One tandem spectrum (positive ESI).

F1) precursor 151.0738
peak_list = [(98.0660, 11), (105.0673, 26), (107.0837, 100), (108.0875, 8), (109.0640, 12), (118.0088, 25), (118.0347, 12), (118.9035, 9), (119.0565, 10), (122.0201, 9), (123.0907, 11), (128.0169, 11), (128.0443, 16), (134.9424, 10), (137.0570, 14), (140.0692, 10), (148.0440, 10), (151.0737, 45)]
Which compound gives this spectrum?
Best ion formula, uncertain: C9H11O2+. This scan alone may not settle the call. It comes off at 3.1 min.

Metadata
Acquired on: maXis 4G
Study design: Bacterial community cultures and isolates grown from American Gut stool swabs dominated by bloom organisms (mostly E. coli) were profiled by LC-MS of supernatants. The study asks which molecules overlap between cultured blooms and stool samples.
Run type: blank
Data set: AMG Bloom Attack
Repository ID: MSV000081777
